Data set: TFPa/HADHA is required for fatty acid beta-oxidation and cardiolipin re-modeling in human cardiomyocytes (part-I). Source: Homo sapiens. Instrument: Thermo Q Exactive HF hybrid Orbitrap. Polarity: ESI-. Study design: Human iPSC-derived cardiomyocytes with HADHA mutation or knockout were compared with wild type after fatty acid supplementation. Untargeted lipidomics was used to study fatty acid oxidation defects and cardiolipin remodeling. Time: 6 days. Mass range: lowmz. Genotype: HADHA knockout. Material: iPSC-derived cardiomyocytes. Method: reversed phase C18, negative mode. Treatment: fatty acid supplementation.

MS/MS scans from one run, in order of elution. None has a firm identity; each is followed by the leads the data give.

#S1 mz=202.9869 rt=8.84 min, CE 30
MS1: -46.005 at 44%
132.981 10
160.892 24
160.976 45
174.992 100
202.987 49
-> Precursor loses CO to 174.992, C2H2O to 160.976. Formula candidates: C6H4ClN2O4-, score 0.59. Assuming C6H4ClN2O4-: peaks explained: 174.992 C5H4ClN2O3-, 160.976 C4H2ClN2O3-, 132.981 C3H2ClN2O2-.

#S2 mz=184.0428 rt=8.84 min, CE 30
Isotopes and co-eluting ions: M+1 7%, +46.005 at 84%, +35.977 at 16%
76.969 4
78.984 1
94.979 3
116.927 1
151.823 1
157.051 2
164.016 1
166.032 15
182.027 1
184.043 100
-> Precursor loses H2O to 166.032.

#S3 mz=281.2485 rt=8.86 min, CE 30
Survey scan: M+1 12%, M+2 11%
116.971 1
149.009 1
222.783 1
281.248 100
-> Reads as inorganic or metal-containing ion. This scan alone may not settle the call.

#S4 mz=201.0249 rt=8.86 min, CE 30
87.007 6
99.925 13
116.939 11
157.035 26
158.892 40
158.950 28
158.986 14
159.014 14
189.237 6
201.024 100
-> Reads as inorganic or metal-containing ion.

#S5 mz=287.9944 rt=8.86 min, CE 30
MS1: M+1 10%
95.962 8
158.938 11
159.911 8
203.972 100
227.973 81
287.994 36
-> Reads as inorganic or metal-containing ion. This scan alone may not settle the call.

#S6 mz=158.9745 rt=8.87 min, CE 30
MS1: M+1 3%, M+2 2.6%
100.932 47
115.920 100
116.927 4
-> Reads as inorganic or metal-containing ion.

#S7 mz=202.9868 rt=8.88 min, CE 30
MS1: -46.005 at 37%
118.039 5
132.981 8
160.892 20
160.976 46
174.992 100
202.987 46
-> Precursor loses CO to 174.992, C2H2O to 160.976. Formula candidates: C6H4ClN2O4-, score 0.58. Assuming C6H4ClN2O4-: fragments: 174.992 C5H4ClN2O3-, 160.976 C4H2ClN2O3-, 132.981 C3H2ClN2O2-.

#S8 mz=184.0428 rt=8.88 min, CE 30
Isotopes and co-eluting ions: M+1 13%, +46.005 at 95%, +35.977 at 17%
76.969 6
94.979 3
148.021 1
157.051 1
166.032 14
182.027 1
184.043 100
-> Precursor loses H2O to 166.032.

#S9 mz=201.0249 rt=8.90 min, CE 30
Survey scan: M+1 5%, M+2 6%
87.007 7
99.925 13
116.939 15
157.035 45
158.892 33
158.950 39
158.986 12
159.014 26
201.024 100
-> Reads as inorganic or metal-containing ion.

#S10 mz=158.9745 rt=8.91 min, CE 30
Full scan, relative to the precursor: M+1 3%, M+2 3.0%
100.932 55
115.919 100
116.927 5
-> Reads as inorganic or metal-containing ion.

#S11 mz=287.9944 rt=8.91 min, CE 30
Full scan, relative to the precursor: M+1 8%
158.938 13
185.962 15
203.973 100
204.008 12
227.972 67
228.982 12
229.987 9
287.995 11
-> Reads as inorganic or metal-containing ion.

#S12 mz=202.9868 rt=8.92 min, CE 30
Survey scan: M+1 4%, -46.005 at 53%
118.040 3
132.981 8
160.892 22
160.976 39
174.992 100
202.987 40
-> Precursor loses CO to 174.992, C2H2O to 160.976. Formula candidates: C5H4N2O5P-, score 0.55. Assuming C5H4N2O5P-: fragment formulas: 174.992 C4H4N2O4P-, 160.976 C3H2N2O4P-, 132.981 C2H2N2O3P-.

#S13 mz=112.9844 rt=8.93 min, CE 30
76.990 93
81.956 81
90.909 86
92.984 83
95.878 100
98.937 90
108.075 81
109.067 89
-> Reads as inorganic or metal-containing ion.

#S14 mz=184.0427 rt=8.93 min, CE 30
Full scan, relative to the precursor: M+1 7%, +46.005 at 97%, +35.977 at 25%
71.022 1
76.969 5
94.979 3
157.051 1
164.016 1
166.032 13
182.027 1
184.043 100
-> Precursor loses H2O to 166.032.

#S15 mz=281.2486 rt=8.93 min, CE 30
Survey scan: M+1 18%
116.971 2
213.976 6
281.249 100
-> Reads as inorganic or metal-containing ion. This scan alone may not settle the call.

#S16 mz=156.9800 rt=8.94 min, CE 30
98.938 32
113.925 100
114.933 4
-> Reads as inorganic or metal-containing ion. The spectrum may be mixed.

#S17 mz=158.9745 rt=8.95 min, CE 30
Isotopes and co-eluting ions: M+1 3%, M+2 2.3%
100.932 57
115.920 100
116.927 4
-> Reads as inorganic or metal-containing ion.

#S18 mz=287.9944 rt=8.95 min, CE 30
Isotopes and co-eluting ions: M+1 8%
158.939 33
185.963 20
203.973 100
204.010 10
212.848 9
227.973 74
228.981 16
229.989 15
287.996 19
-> Reads as inorganic or metal-containing ion.

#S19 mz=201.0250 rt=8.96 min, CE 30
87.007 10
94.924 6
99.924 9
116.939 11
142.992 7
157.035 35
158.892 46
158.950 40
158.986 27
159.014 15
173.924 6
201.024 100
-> Reads as inorganic or metal-containing ion.

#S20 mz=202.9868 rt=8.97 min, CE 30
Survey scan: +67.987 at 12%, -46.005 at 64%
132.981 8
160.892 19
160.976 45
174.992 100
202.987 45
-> Precursor loses CO to 174.992, C2H2O to 160.976. Formula candidates: C6H4ClN2O4-, score 0.63. Assuming C6H4ClN2O4-: assigned ions: 174.992 C5H4ClN2O3-, 160.976 C4H2ClN2O3-, 132.981 C3H2ClN2O2-.

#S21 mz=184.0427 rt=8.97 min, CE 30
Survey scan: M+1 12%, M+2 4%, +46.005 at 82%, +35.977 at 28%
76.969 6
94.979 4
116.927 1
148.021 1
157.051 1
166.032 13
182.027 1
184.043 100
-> Precursor loses H2O to 166.032.

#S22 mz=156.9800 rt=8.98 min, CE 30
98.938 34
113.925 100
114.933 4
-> Reads as inorganic or metal-containing ion. The spectrum may be mixed.

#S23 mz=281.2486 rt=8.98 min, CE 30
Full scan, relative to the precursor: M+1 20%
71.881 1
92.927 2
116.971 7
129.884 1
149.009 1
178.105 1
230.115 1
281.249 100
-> Reads as inorganic or metal-containing ion. This scan alone may not settle the call.

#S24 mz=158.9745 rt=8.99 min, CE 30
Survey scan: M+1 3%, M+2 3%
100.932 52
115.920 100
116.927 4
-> Reads as inorganic or metal-containing ion.

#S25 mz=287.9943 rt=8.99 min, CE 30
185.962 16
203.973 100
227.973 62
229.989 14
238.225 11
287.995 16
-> Reads as inorganic or metal-containing ion.
